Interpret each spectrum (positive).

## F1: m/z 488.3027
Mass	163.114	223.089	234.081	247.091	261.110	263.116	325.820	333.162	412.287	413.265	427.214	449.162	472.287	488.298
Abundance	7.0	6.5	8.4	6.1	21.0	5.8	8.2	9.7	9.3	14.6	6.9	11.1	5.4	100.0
Tentative composition C26H43NNaO6+. Another ion of the same compound would help confirm this. tR 5.3 min.

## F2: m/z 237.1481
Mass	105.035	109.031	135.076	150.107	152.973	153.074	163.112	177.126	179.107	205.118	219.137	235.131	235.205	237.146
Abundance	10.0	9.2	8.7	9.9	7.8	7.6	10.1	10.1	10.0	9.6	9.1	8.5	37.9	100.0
Tentative composition C14H21O3+. tR 5.5 min.

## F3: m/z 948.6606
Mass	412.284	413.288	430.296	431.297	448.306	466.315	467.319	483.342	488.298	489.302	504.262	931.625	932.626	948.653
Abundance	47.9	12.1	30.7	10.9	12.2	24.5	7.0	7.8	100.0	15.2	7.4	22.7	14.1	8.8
Tentative composition C52H90N3O12+. Another ion of the same compound would help confirm this. Estimated probability 0.86. tR 5.6 min.
Peak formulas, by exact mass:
  948.653: C52H90N3O12+ precursor
  932.626: C51H86N3O12+ loss of CH4
  931.625: C52H87N2O12+ loss of NH3

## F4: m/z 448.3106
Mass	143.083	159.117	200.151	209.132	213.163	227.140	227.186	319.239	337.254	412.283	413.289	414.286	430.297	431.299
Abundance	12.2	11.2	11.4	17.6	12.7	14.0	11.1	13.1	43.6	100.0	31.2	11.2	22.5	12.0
[M+H-H2O]+ of C26H43NO6; probably glycocholic acid, CC(CCC(=O)NCC(=O)O)C1CCC2C3C(O)CC4CC(O)CCC4(C)C3CC(O)C12C or a near isomer. Estimated probability 0.75. tR 5.7 min.
Peak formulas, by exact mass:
  430.297: C26H40NO4+ loss of H2O
  412.283: C26H38NO3+ loss of 2 H2O
  337.254: C24H33O+
  319.239: C24H31+
  213.163: C16H21+
  209.132: C16H17+
  159.117: C12H15+

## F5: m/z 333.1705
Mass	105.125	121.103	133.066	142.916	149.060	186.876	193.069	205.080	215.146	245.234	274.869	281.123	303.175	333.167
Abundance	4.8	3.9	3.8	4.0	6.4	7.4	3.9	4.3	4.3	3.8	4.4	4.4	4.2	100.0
Tentative composition C17H26NaO5+. Another ion of the same compound would help confirm this. tR 5.7 min.

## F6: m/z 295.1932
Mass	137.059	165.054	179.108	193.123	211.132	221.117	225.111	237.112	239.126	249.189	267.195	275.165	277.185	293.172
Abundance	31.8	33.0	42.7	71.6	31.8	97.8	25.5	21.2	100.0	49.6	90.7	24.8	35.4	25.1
Tentative composition C17H27O4+. Estimated probability 0.83. tR 6.1 min.
Peak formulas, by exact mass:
  267.195: C16H27O3+ loss of CO
  239.126: C13H19O4+ loss of C4H8
  237.112: C13H17O4+ loss of C4H10
  225.111: C12H17O4+ loss of C5H10
  221.117: C13H17O3+ loss of C4H10O
  211.132: C12H19O3+ loss of C5H8O
  193.123: C12H17O2+
  179.108: C11H15O2+
  165.054: C9H9O3+
  137.059: C8H9O2+

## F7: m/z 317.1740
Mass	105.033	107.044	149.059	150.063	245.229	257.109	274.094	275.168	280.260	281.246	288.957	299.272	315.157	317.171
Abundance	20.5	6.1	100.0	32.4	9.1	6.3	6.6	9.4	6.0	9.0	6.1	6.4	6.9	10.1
Tentative composition C17H26NaO4+. Another ion of the same compound would help confirm this. Estimated probability 0.80. tR 6.5 min.
Peak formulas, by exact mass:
  317.171: C17H26NaO4+ precursor
  149.059: C9H9O2+
  105.033: C7H5O+

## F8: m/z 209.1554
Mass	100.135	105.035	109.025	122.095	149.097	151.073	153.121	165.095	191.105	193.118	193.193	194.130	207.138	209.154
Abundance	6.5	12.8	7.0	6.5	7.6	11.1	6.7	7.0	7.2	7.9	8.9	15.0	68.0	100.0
Tentative composition C13H21O2+. A better scan would help confirm this. tR 6.7 min.

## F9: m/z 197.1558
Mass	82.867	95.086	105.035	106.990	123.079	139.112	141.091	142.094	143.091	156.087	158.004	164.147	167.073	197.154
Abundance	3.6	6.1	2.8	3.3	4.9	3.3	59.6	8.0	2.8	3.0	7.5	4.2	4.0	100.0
C12H21O2+; most likely C12H20O2 as [M+H]+. No structure assigned. A better scan would help confirm this. Estimated probability 0.73. tR 6.9 min.
Peak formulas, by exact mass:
  197.154: C12H21O2+ precursor
  141.091: C8H13O2+ loss of C4H8
  139.112: C9H15O+ loss of C3H6O
  123.079: C8H11O+ loss of C4H10O
  95.086: C7H11+

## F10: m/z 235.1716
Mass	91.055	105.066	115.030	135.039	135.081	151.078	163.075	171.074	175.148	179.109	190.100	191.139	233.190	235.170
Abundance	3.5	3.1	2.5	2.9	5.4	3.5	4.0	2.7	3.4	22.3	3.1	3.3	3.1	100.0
Tentative composition C15H23O2+. Estimated probability 0.58. tR 7.0 min.
Peak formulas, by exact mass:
  235.170: C15H23O2+ precursor
  179.109: C11H15O2+ loss of C4H8
  175.148: C13H19+ loss of C2H4O2
  163.075: C10H11O2+ loss of C5H12
  135.081: C9H11O+
  91.055: C7H7+

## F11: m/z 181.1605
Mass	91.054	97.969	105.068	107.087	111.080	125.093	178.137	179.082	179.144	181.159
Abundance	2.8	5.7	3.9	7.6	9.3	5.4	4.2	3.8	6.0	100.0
Tentative composition C12H21O+. tR 7.1 min.

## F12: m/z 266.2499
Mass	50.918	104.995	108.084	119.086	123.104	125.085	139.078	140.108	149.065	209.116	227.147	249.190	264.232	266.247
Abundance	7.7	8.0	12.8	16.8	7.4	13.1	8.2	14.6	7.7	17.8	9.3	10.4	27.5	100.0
Tentative composition C17H32NO+. tR 7.1 min.

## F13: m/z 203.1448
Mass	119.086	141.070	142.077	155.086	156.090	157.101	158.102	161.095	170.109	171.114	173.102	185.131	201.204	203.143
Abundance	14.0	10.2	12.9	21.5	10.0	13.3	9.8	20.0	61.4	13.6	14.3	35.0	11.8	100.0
C14H19O+; most likely C14H18O as [M+H]+. No structure assigned. Estimated probability 0.75. tR 7.3 min.
Peak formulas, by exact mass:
  203.143: C14H19O+ precursor
  185.131: C14H17+ loss of H2O
  161.095: C11H13O+ loss of C3H6
  157.101: C12H13+ loss of C2H6O
  155.086: C12H11+ loss of C2H8O
  141.070: C11H9+ loss of C3H10O
  119.086: C9H11+ loss of C5H8O

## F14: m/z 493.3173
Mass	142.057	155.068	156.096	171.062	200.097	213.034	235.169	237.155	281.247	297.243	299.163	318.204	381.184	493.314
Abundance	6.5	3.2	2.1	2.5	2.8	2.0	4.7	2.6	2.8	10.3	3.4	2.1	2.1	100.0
Tentative composition C26H46NaO7+. The call may need more than this one scan. tR 7.6 min.

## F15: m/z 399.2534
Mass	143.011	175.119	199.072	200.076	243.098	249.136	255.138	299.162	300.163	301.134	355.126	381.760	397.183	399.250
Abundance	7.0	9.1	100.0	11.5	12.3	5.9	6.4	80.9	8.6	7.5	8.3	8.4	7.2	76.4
Tentatively Tri(butoxyethyl)phosphate, CCCCOCCOP(=O)(OCCOCCCC)OCCOCCCC or a related isomer (C18H39O7P, [M+H]+). Likely class: Organic phosphoric acids and derivatives. Estimated probability 0.63. tR 7.7 min.
Peak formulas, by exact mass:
  399.250: C18H40O7P+ precursor
  299.162: C12H28O6P+
  255.138: C10H24O5P+
  243.098: C8H20O6P+
  199.072: C6H16O5P+
Structure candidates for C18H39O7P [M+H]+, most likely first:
  Tri(butoxyethyl)phosphate, CCCCOCCOP(=O)(OCCOCCCC)OCCOCCCC: 76%
  tris[1-(2-methylpropoxy)ethyl] phosphate, CC(C)COC(C)OP(=O)(OC(C)OCC(C)C)OC(C)OCC(C)C: 6%
  tris(1-propoxypropyl) phosphate, CCCOC(CC)OP(=O)(OC(CC)OCCC)OC(CC)OCCC: 5%
  something else: 13%

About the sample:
Organism or sample type: Cyanobacteria
MS platform: maXis
Preparation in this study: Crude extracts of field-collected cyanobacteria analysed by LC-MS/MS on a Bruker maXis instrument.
Sample metadata: material: field-collected marine cyanobacteria crude extract; method: maXis LC-MS/MS
Title: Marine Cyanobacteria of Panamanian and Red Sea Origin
Tags: cyanobacteria
